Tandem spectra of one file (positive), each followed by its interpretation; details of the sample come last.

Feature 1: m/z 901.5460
623.249 Th / 100 [C35H35N4O7+]
563.229 Th / 88 [C33H31N4O5+]
564.232 Th / 37
624.253 Th / 34
535.234 Th / 32 [C32H31N4O4+]
901.547 Th / 26 [C55H73N4O7+ (precursor)]
622.242 Th / 22 [C35H34N4O7+•]
595.254 Th / 20 [C34H35N4O6+]
536.237 Th / 11
625.258 Th / 9
581.235 Th / 9
596.270 Th / 7
463.220 Th / 6 [C22H31N4O7+]
462.213 Th / 6
562.222 Th / 4 [C35H32NO6+]
461.198 Th / 3
563.149 Th / 3
549.224 Th / 3
594.255 Th / 3
593.247 Th / 2
869.572 Th / 2
591.272 Th / 2
565.246 Th / 2
582.255 Th / 2
605.250 Th / 2
885.567 Th / 2
490.199 Th / 1
805.128 Th / 1
Identity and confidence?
Tentative composition C55H73N4O7+. (p = 0.51). Retention 6.9 min.
Candidates for C55H72N4O7 [M+H]+, with the chance of each: C=CC1=C(C)C2=NC1=CC1=NC(=C(CC)C1=CO)C=c1[nH]c3c(c1C)C(=O)C(O)(C(=O)OC)C=3C1=NC(=C2)C(C)C1CCC(=O)OCC=C(C)CCCC(C)CCCC(C)CCCC(C)C (27%); other (73%)

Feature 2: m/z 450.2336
155.070 Th / 100 [C8H11O3+]
433.207 Th / 73 [C20H33O10+]
225.091 Th / 39 [C15H13O2+]
434.209 Th / 20
173.081 Th / 19 [C8H13O4+]
217.111 Th / 15 [C13H15NO2+•]
226.098 Th / 10
156.076 Th / 10
111.045 Th / 10
389.187 Th / 9
83.087 Th / 3
109.102 Th / 3
83.050 Th / 3
261.136 Th / 3
129.056 Th / 2
127.077 Th / 2
97.102 Th / 2
345.160 Th / 2
218.114 Th / 2
410.441 Th / 2
151.149 Th / 2
95.086 Th / 2
123.118 Th / 2
117.888 Th / 2
224.141 Th / 1
117.896 Th / 1
76.876 Th / 1
78.983 Th / 1
Which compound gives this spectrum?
[M+NH4]+ of C20H32O10, probably 1,4,7,14,17,20-hexaoxacyclohexacosane-8,13,21,26-tetrone, O=C1CCCCC(=O)OCCOCCOC(=O)CCCCC(=O)OCCOCCO1. (p = 0.72). Retention 7.0 min.
Candidates for C20H32O10 [M+NH4]+, with the chance of each: 1,4,7,14,17,20-hexaoxacyclohexacosane-8,13,21,26-tetrone, O=C1CCCCC(=O)OCCOCCOC(=O)CCCCC(=O)OCCOCCO1 (72%); other (28%)

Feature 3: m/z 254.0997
172.097 Th / 100 [C8H14NO3+]
87.045 Th / 55 [C4H7O2+]
254.100 Th / 15 [C10H17NNaO5+ (precursor)]
173.100 Th / 10
186.112 Th / 8 [C9H16NO3+]
194.079 Th / 6 [C8H13NNaO3+]
101.060 Th / 4 [C5H9O2+]
86.061 Th / 3
88.048 Th / 2
158.081 Th / 1
Annotation?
Tentatively 2-[acetyl(2-acetyloxyethyl)amino]ethyl acetate, CC(=O)OCCN(CCOC(C)=O)C(C)=O (C10H17NO5, [M+Na]+). (p = 0.65). Retention 7.1 min.
Candidates for C10H17NO5 [M+Na]+, with the chance of each: 2-[acetyl(2-acetyloxyethyl)amino]ethyl acetate, CC(=O)OCCN(CCOC(C)=O)C(C)=O (65%); other (35%)

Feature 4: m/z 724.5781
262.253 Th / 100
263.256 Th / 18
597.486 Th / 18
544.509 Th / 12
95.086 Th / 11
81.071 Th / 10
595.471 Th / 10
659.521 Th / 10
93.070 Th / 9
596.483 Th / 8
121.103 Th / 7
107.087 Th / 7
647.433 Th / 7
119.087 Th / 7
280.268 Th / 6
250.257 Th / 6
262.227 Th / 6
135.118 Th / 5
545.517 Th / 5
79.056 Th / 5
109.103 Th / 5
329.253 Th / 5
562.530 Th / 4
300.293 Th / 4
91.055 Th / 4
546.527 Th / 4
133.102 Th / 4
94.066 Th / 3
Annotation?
Small ions: 95.086 C7H11+, 93.070 C7H9+, 81.071 C6H9+. No confident formula. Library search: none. Retention 6.8 min.

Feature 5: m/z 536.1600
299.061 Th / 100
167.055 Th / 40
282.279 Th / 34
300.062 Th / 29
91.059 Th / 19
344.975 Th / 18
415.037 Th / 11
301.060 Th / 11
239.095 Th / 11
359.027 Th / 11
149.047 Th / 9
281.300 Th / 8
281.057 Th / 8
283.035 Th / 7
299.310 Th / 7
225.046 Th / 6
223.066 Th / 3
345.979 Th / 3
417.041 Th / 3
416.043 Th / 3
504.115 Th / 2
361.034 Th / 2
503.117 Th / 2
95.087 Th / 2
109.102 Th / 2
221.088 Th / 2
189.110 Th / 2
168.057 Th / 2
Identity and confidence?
Likely siloxane background ion. (p = 0.95). Retention 6.9 min.

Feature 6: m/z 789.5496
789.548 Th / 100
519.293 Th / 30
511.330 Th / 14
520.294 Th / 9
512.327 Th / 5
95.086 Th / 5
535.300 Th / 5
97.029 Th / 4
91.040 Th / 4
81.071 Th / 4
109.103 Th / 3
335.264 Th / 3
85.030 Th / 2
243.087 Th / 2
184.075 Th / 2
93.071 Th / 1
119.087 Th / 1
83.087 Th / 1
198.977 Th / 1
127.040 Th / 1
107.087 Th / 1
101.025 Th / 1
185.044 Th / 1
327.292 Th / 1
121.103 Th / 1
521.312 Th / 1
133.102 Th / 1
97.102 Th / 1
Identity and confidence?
Small ions: 97.029 C5H5O2+, 95.086 C7H11+. No confident formula. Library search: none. Retention 7.1 min.

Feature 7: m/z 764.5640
764.564 Th / 100 [C42H79NNaO9+ (precursor)]
482.308 Th / 3 [C24H45NNaO7+]
195.003 Th / 2
348.291 Th / 1 [C22H38NO2+]
151.077 Th / 1
Annotation?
Likely the lipid HexCer 36:2;O3 (C42H79NO9, [M+Na]+). This scan alone may not settle the call. (p = 0.76). Retention 6.8 min.

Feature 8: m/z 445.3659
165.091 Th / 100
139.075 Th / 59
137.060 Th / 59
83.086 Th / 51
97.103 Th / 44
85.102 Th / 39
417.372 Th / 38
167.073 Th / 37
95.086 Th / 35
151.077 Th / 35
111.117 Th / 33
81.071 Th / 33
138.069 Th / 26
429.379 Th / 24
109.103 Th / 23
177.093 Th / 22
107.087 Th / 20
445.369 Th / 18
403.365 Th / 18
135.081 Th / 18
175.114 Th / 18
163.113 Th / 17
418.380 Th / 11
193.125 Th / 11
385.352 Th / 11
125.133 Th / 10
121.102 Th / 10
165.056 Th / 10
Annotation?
Mass differences fit CO to 417.372. Small ions: 135.081 C9H11O+, 125.133 C9H17+, 111.117 C8H15+, 95.086 C7H11+, 85.102 C6H13+, 83.086 C6H11+, 81.071 C6H9+. Ranked ion formulas (unconfirmed): C29H49O3+ (score 0.29, explains 57%). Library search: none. Retention 7.1 min.

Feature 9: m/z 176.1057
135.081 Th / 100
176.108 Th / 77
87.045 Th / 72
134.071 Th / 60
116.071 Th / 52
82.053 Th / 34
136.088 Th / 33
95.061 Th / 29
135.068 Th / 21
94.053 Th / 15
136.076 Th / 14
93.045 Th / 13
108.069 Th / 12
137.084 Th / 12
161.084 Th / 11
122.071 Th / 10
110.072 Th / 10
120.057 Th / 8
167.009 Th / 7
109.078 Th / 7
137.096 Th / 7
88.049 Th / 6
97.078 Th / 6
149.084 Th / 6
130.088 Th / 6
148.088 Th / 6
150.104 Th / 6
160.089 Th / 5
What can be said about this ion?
Tentative composition C11H14NO+. Retention 7.1 min.

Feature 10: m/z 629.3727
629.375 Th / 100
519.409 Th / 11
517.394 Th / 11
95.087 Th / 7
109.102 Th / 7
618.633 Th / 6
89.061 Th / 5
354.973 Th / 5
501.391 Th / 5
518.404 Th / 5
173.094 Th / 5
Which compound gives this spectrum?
Tentative composition C38H55NaO4P+. Another ion of the same compound would help confirm this. Retention 7.0 min.

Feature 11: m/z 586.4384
474.313 Th / 100 [C28H45NO3P+]
418.250 Th / 52 [C24H37NO3P+]
530.376 Th / 47 [C32H53NO3P+]
475.316 Th / 37
362.188 Th / 35 [C20H29NO3P+]
531.379 Th / 21
586.438 Th / 20 [C36H61NO3P+ (precursor)]
306.125 Th / 19 [C16H21NO3P+]
419.254 Th / 15
363.191 Th / 9
250.063 Th / 4 [C12H13NO3P+]
282.162 Th / 4
307.129 Th / 3
476.321 Th / 3
226.099 Th / 3
532.381 Th / 2
420.258 Th / 1
324.208 Th / 1
342.219 Th / 1
170.036 Th / 1
What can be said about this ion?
Ion C36H61NO3P+, likely [M+H]+ of C36H60NO3P; structure open. Class: Benzene and substituted derivatives. (p = 0.83). Retention 7.2 min.
Candidates for C36H60NO3P [M+H]+, with the chance of each: CCCCN(CCCC)P(=O)(Oc1ccc(C(C)(C)C)cc1C(C)(C)C)Oc1ccc(C(C)(C)C)cc1C(C)(C)C (in silico) (11%); CC(C)(C)c1cc(C(C)(C)C)c(OP(N)(=O)Oc2c(C(C)(C)C)cc(C(C)(C)C)cc2C(C)(C)C)c(C(C)(C)C)c1 (in silico) (3%); other (86%)

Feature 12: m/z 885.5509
547.234 Th / 100 [C33H31N4O4+]
607.254 Th / 65 [C35H35N4O6+]
548.236 Th / 42
608.258 Th / 27
606.247 Th / 14 [C35H34N4O6+•]
579.259 Th / 13 [C34H35N4O5+]
519.240 Th / 10 [C32H31N4O3+]
885.552 Th / 9 [C55H73N4O6+ (precursor)]
475.211 Th / 6
580.263 Th / 5
474.202 Th / 5 [C27H28N3O5+]
549.240 Th / 5
473.195 Th / 4
520.242 Th / 4
857.556 Th / 4
609.261 Th / 4
447.216 Th / 3
858.560 Th / 3
476.214 Th / 2
446.208 Th / 2
533.215 Th / 2
575.226 Th / 2
83.086 Th / 2
546.227 Th / 1
97.102 Th / 1
506.229 Th / 1
448.222 Th / 1
Best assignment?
Ion C55H73N4O6+, likely [M+H]+ of C55H72N4O6; structure open. (p = 0.89). Retention 6.8 min.
Candidates for C55H72N4O6 [M+H]+, with the chance of each: C=CC1=C(C)C2=NC1=CC1=NC(=C(CC)C1=CO)C=c1[nH]c3c(c1C)C(=O)C(C(=O)OC)C=3C1=NC(=C2)C(C)C1CCC(=O)OCC=C(C)CCCC(C)CCCC(C)CCCC(C)C (30%); C=CC1=C(C)C2=NC1=CC1=NC(=CC3=NC4=C(C5=NC(=C2)C(C)C5CCC(=O)OCC=C(C)CCCC(C)CCCC(C)CCCC(C)C)C(O)(C(=O)OC)C(=O)C4=C3C)C(CC)=C1C (7%); C=CC1=C2C=C3N=C(C=c4[nH]c5c(c4C)C(=O)C(C(=O)OC)C=5C4=NC(=CC(=N2)C1=CO)C(C)C4CCC(=O)OCC=C(C)CCCC(C)CCCC(C)CCCC(C)C)C(CC)=C3C (4%); other (59%)

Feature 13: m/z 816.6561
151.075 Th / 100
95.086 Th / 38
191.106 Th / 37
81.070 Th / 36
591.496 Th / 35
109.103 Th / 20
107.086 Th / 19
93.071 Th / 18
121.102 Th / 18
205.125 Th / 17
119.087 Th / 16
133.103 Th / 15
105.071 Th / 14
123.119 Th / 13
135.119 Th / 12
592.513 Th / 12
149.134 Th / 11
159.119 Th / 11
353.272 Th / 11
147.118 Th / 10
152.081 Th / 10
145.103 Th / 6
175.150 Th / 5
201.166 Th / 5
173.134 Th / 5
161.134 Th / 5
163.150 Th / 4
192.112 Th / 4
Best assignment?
Small ions: 107.086 C8H11+, 95.086 C7H11+, 81.070 C6H9+. No confident formula. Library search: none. Retention 7.0 min.

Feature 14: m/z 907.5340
553.221 Th / 100 [C33H30N4NaO3+]
554.224 Th / 38
629.236 Th / 14 [C35H34N4NaO6+]
525.226 Th / 13
907.532 Th / 7 [C55H72N4NaO6+ (precursor)]
630.239 Th / 6
526.229 Th / 5
555.227 Th / 4
524.220 Th / 3
597.210 Th / 3
628.228 Th / 2
552.213 Th / 1
496.185 Th / 1
598.215 Th / 1
Which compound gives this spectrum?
Tentative composition C55H72N4NaO6+. (p = 0.51). Retention 6.9 min.
Candidates for C55H72N4O6 [M+Na]+, with the chance of each: Pheophytin-b, C=Cc1c(C)c2cc3nc(c4c5[nH]c(cc6nc(cc1[nH]2)C(C=O)=C6CC)c(C)c5C(=O)C4C(=O)OC)C(CCC(=O)OCC=C(C)CCCC(C)CCCC(C)CCCC(C)C)C3C (13%); other (87%)

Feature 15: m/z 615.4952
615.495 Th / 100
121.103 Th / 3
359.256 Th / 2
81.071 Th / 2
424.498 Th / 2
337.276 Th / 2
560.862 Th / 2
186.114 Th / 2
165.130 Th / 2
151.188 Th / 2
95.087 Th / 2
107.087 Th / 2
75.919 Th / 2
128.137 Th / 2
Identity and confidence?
Tentative composition C37H68NaO5+. Retention 6.9 min.

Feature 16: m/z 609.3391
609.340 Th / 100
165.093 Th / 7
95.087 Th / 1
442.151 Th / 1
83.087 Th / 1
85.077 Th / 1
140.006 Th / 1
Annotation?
Tentative composition C34H50NaO8+. This scan alone may not settle the call. Retention 7.1 min.

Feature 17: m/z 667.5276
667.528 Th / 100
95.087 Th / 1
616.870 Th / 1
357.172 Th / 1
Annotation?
Tentative composition C47H71S+. This scan alone may not settle the call. Retention 7.1 min.

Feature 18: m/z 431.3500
167.070 Th / 100 [C9H11O3+]
155.070 Th / 35 [C8H11O3+]
151.075 Th / 33 [C9H11O2+]
166.062 Th / 15 [C9H10O3+•]
207.101 Th / 12 [C12H15O3+]
83.086 Th / 12 [C6H11+]
85.102 Th / 12 [C6H13+]
137.060 Th / 11 [C8H9O2+]
124.052 Th / 11 [C7H8O2+•]
95.086 Th / 10 [C7H11+]
193.088 Th / 10
81.071 Th / 10
168.076 Th / 10
189.092 Th / 9 [C12H13O2+]
165.093 Th / 9
203.107 Th / 9 [C13H15O2+]
97.102 Th / 9 [C7H13+]
173.082 Th / 8
109.103 Th / 7
111.118 Th / 7
221.121 Th / 7
217.125 Th / 7
191.110 Th / 7
165.057 Th / 6
177.094 Th / 6
205.125 Th / 6
179.072 Th / 5
111.046 Th / 5
Best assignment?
Ion C28H47O3+, likely [M+H]+ of C28H46O3; structure open. (p = 0.72). Retention 6.9 min.
Candidates for C28H46O3 [M+H]+, with the chance of each: CC(=CCC1=C(O)C(C)=C(C)C(=O)C1=O)CCCC(C)CCCC(C)CCCC(C)C (25%); CC1=C(C)C2=C(CCC(C)(CCCC(C)CCCC(C)CCCC(C)C)O2)C(=O)C1=O (19%); 2-hexadecyl-2,7,8-trimethyl-3,4-dihydrochromene-5,6-dione, CCCCCCCCCCCCCCCCC1(C)CCC2=C(O1)C(C)=C(C)C(=O)C2=O (3%); other (53%)

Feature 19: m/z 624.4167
495.266 Th / 100 [C30H40O4P+]
439.202 Th / 64 [C26H32O4P+]
551.328 Th / 57 [C34H48O4P+]
383.140 Th / 49 [C22H24O4P+]
496.269 Th / 37
607.391 Th / 30 [C38H56O4P+]
552.334 Th / 26
608.396 Th / 20
327.083 Th / 17
440.215 Th / 16
95.087 Th / 11 [C7H11+]
81.071 Th / 7
384.150 Th / 6
495.412 Th / 5
496.415 Th / 5
314.703 Th / 4
85.066 Th / 3
515.440 Th / 3
246.800 Th / 3
121.104 Th / 3
Which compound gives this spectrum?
Tentative composition C38H59NO4P+. (p = 0.64). Retention 7.0 min.
Candidates for C38H55O4P [M+NH4]+, with the chance of each: CC(C)(C)c1ccc(OP(=O)(Oc2ccc(C(C)(C)C)cc2C(C)(C)C)Oc2ccc(C(C)(C)C)cc2C(C)(C)C)cc1 (in silico) (17%); other (83%)

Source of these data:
Source: Zea mays
Acquired on: Q-Exactive
Run details: method: Q-Exactive LC-MS/MS; health: healthy
Project: 3D-Maize I
Keywords: Maize, Metabolomics, LC-MS/MS
